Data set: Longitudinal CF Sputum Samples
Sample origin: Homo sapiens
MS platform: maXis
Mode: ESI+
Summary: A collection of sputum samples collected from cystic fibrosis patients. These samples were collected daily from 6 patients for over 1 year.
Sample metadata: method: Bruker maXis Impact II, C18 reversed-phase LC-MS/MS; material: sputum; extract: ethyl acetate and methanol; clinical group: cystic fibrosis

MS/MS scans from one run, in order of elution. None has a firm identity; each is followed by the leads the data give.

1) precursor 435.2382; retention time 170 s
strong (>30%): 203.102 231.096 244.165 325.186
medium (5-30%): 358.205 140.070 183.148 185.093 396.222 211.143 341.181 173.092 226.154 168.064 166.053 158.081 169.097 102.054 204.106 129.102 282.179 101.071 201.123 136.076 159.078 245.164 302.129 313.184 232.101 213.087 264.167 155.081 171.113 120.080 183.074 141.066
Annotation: Probably not a sample metabolite as such: magnesium adduct ion, MgC15H38N3O8Na+.

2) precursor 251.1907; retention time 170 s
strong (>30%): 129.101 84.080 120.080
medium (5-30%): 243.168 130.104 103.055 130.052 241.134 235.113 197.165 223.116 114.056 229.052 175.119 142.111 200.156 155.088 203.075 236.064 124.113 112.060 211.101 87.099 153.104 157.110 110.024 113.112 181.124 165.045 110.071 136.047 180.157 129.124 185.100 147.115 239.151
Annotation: No annotation.

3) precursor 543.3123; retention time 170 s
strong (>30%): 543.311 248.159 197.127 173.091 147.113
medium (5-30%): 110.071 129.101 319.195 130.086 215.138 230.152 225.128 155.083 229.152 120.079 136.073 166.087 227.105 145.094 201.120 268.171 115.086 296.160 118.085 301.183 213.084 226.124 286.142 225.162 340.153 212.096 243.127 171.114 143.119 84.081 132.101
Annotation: Low-mass fragments fit 173.091 C7H13N2O3+, 147.113 C6H15N2O2+, 132.101 C6H14NO2+, 130.086 C6H12NO2+, 115.086 C5H11N2O+, 110.071 C5H8N3+, 84.081 C5H10N+. Commonly read as 110.071 (histidine immonium), though other structures fit.

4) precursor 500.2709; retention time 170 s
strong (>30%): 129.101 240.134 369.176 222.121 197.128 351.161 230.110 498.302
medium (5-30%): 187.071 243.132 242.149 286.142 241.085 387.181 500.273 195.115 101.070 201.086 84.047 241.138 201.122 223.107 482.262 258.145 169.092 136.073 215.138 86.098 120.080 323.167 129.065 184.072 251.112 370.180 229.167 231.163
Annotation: Tentative composition C22H38N5O8+.
Annotated peaks: 101.070 = C4H9N2O+; 120.080 = C8H10N+; 129.065 = C5H9N2O2+; 184.072 = C7H10N3O3+; 187.071 = C7H11N2O4+; 197.128 = C10H17N2O2+; 201.086 = C8H13N2O4+; 201.122 = C9H17N2O3+; 215.138 = C10H19N2O3+; 223.107 = C11H15N2O3+; 240.134 = C11H18N3O3+; 241.085 = C15H13O3+; 242.149 = C11H20N3O3+; 243.132 = C11H19N2O4+; 251.112 = C10H19O7+; 258.145 = C11H20N3O4+; 369.176 = C16H25N4O6+; 500.273 = C22H38N5O8+ (precursor)

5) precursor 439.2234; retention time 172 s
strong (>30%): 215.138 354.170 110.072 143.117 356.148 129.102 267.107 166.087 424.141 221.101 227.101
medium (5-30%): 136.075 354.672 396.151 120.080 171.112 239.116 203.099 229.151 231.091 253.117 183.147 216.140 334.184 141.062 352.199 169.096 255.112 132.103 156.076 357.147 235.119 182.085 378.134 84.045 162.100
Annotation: Low-mass fragments fit 156.076 C6H10N3O2+, 143.117 C7H15N2O+, 136.075 C8H10NO+, 129.102 C6H13N2O+, 120.080 C8H10N+. Commonly read as 136.075 (tyrosine immonium), 120.080 (phenylalanine immonium), though other structures fit.

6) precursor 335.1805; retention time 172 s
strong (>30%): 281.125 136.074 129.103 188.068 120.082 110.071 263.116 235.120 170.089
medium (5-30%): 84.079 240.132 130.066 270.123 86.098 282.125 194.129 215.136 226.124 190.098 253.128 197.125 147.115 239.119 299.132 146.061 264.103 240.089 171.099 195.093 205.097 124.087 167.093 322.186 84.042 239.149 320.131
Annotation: Low-mass fragments fit 124.087 C6H10N3+, 110.071 C5H8N3+. Commonly read as 110.071 (histidine immonium), though other structures fit.

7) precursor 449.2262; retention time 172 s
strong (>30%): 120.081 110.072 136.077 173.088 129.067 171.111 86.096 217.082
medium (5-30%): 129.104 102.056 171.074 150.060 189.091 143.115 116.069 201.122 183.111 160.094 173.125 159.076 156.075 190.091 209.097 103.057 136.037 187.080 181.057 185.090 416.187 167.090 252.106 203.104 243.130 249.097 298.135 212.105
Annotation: Low-mass fragments fit 159.076 C6H11N2O3+, 86.096 C5H12N+. Commonly read as 86.096 (leucine or isoleucine immonium), though other structures fit.

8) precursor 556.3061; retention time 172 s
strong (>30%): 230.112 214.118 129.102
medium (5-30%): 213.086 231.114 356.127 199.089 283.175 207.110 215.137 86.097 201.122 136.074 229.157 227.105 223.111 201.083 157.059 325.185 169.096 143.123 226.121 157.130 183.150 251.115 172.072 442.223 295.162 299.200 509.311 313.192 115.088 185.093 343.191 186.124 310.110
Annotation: Low-mass fragments fit 129.102 C6H13N2O+, 86.097 C5H12N+.

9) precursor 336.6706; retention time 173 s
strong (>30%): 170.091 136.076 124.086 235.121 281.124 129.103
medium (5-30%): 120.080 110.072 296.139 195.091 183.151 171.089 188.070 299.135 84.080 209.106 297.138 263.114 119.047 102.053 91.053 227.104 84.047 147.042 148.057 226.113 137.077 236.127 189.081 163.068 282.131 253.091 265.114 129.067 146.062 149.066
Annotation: Low-mass fragments fit 136.076 C8H10NO+, 124.086 C6H10N3+, 120.080 C8H10N+. Commonly read as 136.076 (tyrosine immonium), 120.080 (phenylalanine immonium), though other structures fit.

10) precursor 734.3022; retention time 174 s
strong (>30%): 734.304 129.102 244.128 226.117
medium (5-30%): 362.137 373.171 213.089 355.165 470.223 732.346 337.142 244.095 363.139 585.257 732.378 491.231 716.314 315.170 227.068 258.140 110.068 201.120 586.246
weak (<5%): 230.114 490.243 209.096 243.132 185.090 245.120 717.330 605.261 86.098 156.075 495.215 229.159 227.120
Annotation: Likely formula C29H47N7O13S ([M+H]+, ion C29H48N7O13S+).
Annotated peaks: 129.102 = C6H13N2O+; 209.096 = C15H13O+; 226.117 = C10H16N3O3+; 230.114 = C10H12N7+; 244.095 = C6H18N3O5S+; 244.128 = C10H18N3O4+; 258.140 = C6H20N5O6+; 495.215 = C24H35N2O7S+; 586.246 = C23H36N7O11+; 734.304 = C29H48N7O13S+ (precursor)

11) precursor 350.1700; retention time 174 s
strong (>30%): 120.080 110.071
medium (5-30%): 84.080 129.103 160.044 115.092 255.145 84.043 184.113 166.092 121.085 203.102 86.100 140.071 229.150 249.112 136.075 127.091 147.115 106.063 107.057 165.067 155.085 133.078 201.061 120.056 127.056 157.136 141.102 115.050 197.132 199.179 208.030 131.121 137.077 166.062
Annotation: Tentative composition C17H24N3O5+.
Annotated peaks: 84.043 = C4H6NO+; 84.080 = C5H10N+; 110.071 = C5H8N3+; 115.050 = C4H7N2O2+; 120.056 = C6H6N3+; 120.080 = C8H10N+; 129.103 = C6H13N2O+; 136.075 = C8H10NO+; 140.071 = C7H10NO2+; 141.102 = C7H13N2O+; 155.085 = C12H11+; 166.062 = C9H10O3+•; 197.132 = C15H17+; 203.102 = C8H15N2O4+; 249.112 = C14H17O4+
Ranked candidates for C17H23N3O5 [M+H]+: 0.14 Cathestatin A, NCCCCNC(=O)C(Cc1ccccc1)NC(=O)C1OC1C(=O)O; 0.86 something else

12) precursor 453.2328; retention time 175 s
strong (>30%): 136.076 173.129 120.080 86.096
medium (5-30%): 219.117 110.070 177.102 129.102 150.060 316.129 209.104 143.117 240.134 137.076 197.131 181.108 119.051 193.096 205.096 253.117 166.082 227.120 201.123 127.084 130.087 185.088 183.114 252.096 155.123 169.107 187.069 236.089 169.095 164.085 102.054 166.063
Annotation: Tentative composition C21H33N4O7+.
Annotated peaks: 86.096 = C5H12N+; 102.054 = C4H8NO2+; 110.070 = C5H8N3+; 120.080 = C8H10N+; 129.102 = C6H13N2O+; 136.076 = C8H10NO+; 143.117 = C7H15N2O+; 166.082 = C4H12N3O4+; 169.107 = C7H13N4O+; 173.129 = C8H17N2O2+; 177.102 = C10H13N2O+; 181.108 = C8H13N4O+; 193.096 = C10H13N2O2+; 197.131 = C15H17+; 201.123 = C9H17N2O3+; 205.096 = C11H13N2O2+; 209.104 = C11H15NO3+•; 219.117 = C17H15+; 240.134 = C11H18N3O3+; 253.117 = C12H17N2O4+; 316.129 = C18H20O5+•
Ranked candidates for C21H32N4O7 [M+H]+: 0.22 CC(C)CC(NC(=O)C(N)CO)C(=O)NC(Cc1ccc(O)cc1)C(=O)NC(C)C(=O)O; 0.78 something else

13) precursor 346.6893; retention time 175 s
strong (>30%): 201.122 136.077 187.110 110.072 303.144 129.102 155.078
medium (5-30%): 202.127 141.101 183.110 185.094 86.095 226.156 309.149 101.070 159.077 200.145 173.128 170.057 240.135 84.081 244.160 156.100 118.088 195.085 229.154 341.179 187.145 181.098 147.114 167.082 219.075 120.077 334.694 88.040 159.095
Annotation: Low-mass fragments fit 129.102 C6H13N2O+, 101.070 C4H9N2O+, 84.081 C5H10N+. Commonly read as 84.081 (lysine or pipecolate immonium), though other structures fit.

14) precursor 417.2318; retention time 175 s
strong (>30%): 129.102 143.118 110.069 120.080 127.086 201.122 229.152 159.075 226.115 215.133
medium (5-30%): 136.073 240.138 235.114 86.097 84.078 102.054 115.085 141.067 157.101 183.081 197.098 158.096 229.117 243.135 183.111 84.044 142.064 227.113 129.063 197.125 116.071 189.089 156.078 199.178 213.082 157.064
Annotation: Low-mass fragments fit 158.096 C11H12N+, 157.101 C12H13+, 143.118 C7H15N2O+, 120.080 C8H10N+, 84.044 C4H6NO+. Commonly read as 120.080 (phenylalanine immonium), 84.044 (glutamate or glutamine fragment), though other structures fit.

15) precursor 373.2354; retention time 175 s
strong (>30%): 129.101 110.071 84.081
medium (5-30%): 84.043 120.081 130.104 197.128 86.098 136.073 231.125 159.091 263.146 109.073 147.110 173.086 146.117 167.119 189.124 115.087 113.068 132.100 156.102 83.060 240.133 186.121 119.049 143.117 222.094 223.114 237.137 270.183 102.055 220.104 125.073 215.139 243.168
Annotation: Low-mass fragments fit 159.091 C10H11N2+, 146.117 C7H16NO2+, 129.101 C6H13N2O+, 110.071 C5H8N3+, 84.081 C5H10N+. Commonly read as 110.071 (histidine immonium), 84.081 (lysine or pipecolate immonium), though other structures fit.
